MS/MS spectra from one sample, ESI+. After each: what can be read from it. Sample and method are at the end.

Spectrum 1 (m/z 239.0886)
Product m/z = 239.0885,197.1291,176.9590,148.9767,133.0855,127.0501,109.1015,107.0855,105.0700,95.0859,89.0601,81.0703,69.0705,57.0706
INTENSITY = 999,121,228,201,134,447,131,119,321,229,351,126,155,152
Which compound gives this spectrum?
Low-mass fragments fit 95.0859 C7H11+, 89.0601 C4H9O2+, 69.0705 C5H9+. Possible markers: 89.0601 (polyethylene glycol unit). RT = 11.2 min

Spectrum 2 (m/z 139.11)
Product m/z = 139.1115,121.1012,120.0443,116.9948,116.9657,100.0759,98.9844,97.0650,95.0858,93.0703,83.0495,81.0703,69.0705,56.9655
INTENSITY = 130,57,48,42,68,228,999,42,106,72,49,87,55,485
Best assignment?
Low-mass fragments fit 95.0858 C7H11+, 93.0703 C7H9+, 81.0703 C6H9+. RT = 11.3 min

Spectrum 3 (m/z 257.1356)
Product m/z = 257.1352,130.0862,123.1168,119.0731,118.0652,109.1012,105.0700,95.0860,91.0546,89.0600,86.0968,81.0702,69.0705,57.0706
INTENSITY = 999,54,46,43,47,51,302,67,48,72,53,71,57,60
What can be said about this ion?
Low-mass fragments fit 105.0700 C8H9+, 89.0600 C4H9O2+, 81.0702 C6H9+. Possible markers: 89.0600 (polyethylene glycol unit). RT = 11.3 min

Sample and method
Source: Nostoc punctiforme
Instrument: Q Exactive
Preparation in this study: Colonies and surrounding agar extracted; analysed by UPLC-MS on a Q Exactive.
Study design: Nostoc punctiforme wild type and a pks2 knockout mutant were grown on nitrogen-replete (BG11) and nitrogen-free (BG110) agar. Colonies and surrounding agar were extracted to compare metabolite profiles between mutant and wild type.
Medium: BG11 agar (with nitrogen)
Strain: ATCC 29133 (PCC 73102)
Extract: colony and surrounding agar
Genotype: pks2 knockout
Dataset: Nostoc punctiforme ATCC 29133
